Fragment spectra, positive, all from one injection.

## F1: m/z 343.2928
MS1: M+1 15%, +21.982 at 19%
71.9437 : 7,
73.0357 : 8,
87.9205 : 8,
91.9524 : 10,
121.1280 : 8,
240.2331 : 100 (C15H30NO+)
Result: Ion formula probably C19H39N2O3+. (p = 0.66). Eluted at 111 s. Collision energy 27.5.

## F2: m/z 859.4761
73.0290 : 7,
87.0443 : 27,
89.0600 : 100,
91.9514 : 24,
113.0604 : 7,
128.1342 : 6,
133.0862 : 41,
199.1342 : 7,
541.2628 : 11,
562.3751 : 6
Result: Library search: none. No confident formula. Eluted at 82 s. Collision energy 27.5.

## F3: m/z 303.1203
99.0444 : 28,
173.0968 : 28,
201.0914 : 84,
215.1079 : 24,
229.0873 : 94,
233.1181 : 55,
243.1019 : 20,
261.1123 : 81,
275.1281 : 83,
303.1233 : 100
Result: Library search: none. Candidate ion formulas, none certain: C17H19O5+ (85% of fragment height); C15H20NaO5+ (88% of fragment height). Neutral losses: CO to 275.1281, C2H2O to 261.1123, C2H4O2 to 243.1019. Eluted at 105 s. Collision energy 27.5.

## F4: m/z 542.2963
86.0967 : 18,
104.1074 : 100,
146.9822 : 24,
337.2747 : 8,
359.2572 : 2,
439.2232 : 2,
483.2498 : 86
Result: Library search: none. No confident formula. The spectrum may be mixed. Eluted at 161 s. Collision energy 27.5.

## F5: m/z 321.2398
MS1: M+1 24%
86.8881 : 1,
91.9484 : 1,
91.9533 : 3,
107.0849 : 1,
108.1106 : 1,
123.0446 : 2 (C7H7O2+),
221.1542 : 4 (C14H21O2+),
233.1539 : 3 (C15H21O2+ (loss of C5H12O)),
251.1647 : 51 (C15H23O3+ (loss of C5H10)),
321.2431 : 100 (C20H33O3+ (precursor))
Result: Ion formula probably C20H33O3+. (p = 0.80). Eluted at 99 s. Collision energy 27.5.

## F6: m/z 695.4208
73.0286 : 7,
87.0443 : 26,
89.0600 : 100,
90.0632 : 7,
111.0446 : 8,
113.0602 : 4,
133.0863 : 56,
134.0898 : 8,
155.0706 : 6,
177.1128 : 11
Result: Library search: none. Candidate ion formulas, none certain: C34H63O14+ (84% of fragment height). Eluted at 79 s. Collision energy 27.5.

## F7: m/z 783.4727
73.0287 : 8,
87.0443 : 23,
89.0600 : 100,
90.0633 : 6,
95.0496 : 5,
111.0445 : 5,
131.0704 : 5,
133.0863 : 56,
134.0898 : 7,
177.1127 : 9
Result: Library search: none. No confident formula. Eluted at 79 s. Collision energy 27.5.

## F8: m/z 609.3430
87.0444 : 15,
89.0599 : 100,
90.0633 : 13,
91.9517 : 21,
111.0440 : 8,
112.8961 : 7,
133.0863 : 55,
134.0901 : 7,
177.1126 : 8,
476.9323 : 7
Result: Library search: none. No confident formula. The spectrum may be mixed. Eluted at 82 s. Collision energy 27.5.

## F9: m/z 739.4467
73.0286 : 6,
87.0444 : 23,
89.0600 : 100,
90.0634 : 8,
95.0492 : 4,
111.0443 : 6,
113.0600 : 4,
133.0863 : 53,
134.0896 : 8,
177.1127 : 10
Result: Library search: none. Candidate ion formulas, none certain: C36H67O15+ (84% of fragment height). Eluted at 79 s. Collision energy 27.5.

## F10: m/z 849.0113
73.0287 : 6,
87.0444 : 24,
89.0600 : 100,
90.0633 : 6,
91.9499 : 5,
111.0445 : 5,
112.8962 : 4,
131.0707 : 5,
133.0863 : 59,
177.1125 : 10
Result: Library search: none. No confident formula. The spectrum may be mixed. Eluted at 79 s. Collision energy 27.5.

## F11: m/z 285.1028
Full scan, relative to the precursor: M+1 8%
91.9501 : 1,
181.0953 : 79 (C7H14N2NaO2+),
182.0794 : 2,
225.0566 : 1,
243.0652 : 1,
253.0800 : 7 (C9H14N2NaO5+ (loss of CH4O)),
285.1063 : 100 (C10H18N2NaO6+ (precursor))
Result: Ion formula probably C10H18N2NaO6+. (p = 0.60). Eluted at 86 s. Collision energy 27.5.

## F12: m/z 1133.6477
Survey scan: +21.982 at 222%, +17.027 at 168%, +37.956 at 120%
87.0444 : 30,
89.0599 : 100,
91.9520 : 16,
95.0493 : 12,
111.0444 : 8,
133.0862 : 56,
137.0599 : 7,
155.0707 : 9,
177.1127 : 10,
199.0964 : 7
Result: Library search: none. No confident formula. Eluted at 75 s. Collision energy 27.5.

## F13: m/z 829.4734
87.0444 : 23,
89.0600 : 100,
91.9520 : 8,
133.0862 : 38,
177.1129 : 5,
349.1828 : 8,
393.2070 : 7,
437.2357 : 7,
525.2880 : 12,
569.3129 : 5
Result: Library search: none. No confident formula. Eluted at 82 s. Collision energy 27.5.

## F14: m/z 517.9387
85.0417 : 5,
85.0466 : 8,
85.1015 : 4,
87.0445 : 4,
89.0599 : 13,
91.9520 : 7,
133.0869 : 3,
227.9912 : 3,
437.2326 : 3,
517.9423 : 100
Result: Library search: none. No confident formula. The spectrum may be mixed. Eluted at 77 s. Collision energy 27.5.

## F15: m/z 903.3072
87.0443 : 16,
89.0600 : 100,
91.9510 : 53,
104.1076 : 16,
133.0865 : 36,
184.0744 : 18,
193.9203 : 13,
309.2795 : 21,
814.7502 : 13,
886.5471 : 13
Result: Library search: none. No confident formula. Eluted at 154 s. Collision energy 27.5.

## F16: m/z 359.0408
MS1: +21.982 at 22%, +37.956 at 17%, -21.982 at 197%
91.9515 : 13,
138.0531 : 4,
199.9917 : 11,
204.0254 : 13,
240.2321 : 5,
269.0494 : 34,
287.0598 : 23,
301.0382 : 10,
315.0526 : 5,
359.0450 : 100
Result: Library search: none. No confident formula. Neutral losses: CO2 to 315.0526. Eluted at 92 s. Collision energy 27.5.

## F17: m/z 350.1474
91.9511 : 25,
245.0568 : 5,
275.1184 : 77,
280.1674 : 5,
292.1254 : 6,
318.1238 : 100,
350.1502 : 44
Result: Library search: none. No confident formula. Neutral losses: CH4O to 318.1238, C2H5NO2 to 275.1184. Eluted at 102 s. Collision energy 27.5.

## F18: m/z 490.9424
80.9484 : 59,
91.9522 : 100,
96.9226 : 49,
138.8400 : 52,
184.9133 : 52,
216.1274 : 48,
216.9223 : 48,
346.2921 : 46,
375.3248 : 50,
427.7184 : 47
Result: Reads as inorganic or metal-containing ion. (p = 0.65). Eluted at 75 s. Collision energy 27.5.

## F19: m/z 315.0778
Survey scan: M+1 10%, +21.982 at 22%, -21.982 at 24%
91.9488 : 1,
91.9537 : 1,
138.0525 : 1 (C5H9NNaO2+),
182.0428 : 7 (C6H9NNaO4+),
253.0792 : 1 (C9H14N2NaO5+ (loss of CH2O3)),
257.0756 : 3,
315.0805 : 100 (C10H16N2NaO8+ (precursor))
Result: [M+Na]+ of C10H16N2O8, probably EDTA, O=C(O)CN(CCN(CC(=O)O)CC(=O)O)CC(=O)O. (p = 0.72). Eluted at 136 s. Collision energy 27.5.
Chance of each structure for C10H16N2O8 [M+Na]+: 72% EDTA, O=C(O)CN(CCN(CC(=O)O)CC(=O)O)CC(=O)O | 28% something else

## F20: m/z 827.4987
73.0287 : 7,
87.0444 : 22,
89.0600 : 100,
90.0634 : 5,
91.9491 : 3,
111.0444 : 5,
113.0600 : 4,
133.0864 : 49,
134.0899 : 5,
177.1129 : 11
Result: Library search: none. No confident formula. Eluted at 79 s. Collision energy 27.5.

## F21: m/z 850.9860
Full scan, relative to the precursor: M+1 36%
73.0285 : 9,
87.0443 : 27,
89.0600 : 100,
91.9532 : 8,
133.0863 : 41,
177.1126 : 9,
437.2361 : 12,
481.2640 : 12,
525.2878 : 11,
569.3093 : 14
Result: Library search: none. No confident formula. Eluted at 78 s. Collision energy 27.5.

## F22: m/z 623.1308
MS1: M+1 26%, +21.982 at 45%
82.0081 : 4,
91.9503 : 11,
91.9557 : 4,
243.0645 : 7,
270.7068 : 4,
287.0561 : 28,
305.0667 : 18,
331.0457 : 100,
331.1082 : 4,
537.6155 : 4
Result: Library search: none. No confident formula. Eluted at 95 s. Collision energy 27.5.

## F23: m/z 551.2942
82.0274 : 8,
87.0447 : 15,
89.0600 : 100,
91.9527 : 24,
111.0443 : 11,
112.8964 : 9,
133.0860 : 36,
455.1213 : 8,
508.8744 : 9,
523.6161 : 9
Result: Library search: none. No confident formula. Eluted at 79 s. Collision energy 27.5.

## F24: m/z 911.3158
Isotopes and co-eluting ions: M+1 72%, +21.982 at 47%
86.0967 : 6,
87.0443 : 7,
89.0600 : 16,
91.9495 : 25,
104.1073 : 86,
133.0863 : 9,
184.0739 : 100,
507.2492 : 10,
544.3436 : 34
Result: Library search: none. No confident formula. Eluted at 153 s. Collision energy 27.5.

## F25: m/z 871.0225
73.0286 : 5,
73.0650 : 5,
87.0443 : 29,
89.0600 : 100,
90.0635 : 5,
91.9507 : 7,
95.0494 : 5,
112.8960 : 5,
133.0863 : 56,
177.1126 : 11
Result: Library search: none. No confident formula. The spectrum may be mixed. Eluted at 79 s. Collision energy 27.5.

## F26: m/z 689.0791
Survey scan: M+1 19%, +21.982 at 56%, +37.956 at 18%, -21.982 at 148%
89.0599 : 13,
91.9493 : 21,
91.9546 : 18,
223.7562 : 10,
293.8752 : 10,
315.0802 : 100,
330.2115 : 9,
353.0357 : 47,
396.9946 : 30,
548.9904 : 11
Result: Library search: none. No confident formula. Eluted at 95 s. Collision energy 27.5.

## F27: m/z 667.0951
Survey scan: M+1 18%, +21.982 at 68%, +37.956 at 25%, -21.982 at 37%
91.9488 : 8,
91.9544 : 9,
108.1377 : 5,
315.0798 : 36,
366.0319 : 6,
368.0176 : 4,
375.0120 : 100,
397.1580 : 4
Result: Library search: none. Candidate ion formulas, none certain: C31H23O17+ (74% of fragment height). Eluted at 94 s. Collision energy 27.5.

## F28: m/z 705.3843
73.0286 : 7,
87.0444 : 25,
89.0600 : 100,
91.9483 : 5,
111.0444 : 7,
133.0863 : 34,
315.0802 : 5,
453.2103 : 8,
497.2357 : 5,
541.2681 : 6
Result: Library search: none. Candidate ion formulas, none certain: C38H57O12+ (82% of fragment height). Eluted at 82 s. Collision energy 27.5.

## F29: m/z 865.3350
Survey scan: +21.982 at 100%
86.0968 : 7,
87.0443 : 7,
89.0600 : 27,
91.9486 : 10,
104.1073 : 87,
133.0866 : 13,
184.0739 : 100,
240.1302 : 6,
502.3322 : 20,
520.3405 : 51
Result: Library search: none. No confident formula. Eluted at 160 s. Collision energy 27.5.

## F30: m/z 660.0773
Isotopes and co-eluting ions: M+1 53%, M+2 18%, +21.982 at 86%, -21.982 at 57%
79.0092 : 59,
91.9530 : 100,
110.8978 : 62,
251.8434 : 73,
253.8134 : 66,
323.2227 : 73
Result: Reads as inorganic or metal-containing ion. (p = 0.65). Eluted at 105 s. Collision energy 27.5.

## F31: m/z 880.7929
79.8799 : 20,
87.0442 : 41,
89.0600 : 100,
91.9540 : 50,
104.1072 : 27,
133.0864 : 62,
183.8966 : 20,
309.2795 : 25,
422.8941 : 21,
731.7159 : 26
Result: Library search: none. No confident formula. Eluted at 156 s. Collision energy 27.5.

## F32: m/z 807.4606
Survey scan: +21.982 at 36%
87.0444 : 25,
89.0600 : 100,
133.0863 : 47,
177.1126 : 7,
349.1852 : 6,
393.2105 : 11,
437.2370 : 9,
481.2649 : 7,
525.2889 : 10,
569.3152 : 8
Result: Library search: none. No confident formula. Eluted at 78 s. Collision energy 27.5.

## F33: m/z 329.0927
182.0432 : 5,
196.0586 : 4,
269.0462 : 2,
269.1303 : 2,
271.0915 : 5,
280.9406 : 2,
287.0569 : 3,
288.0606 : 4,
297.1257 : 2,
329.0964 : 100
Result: Ion formula probably C11H18N2NaO8+. Eluted at 97 s. Collision energy 27.5.

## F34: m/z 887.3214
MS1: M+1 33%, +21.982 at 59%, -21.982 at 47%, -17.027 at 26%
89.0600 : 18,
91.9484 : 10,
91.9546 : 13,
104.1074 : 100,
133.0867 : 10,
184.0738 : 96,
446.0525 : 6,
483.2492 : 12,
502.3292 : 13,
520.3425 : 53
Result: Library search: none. No confident formula. Eluted at 164 s. Collision energy 27.5.

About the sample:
Mass spectrometer: Thermo Q Exactive Orbitrap
Study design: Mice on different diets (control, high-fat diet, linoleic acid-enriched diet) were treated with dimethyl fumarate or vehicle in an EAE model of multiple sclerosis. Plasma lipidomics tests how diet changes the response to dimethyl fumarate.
This injection: run type: pooled QC; material: Blood (plasma); chromatography: Reversed phase; Thermo Acclaim C30 (150 x 2.1mm,3um)
Title: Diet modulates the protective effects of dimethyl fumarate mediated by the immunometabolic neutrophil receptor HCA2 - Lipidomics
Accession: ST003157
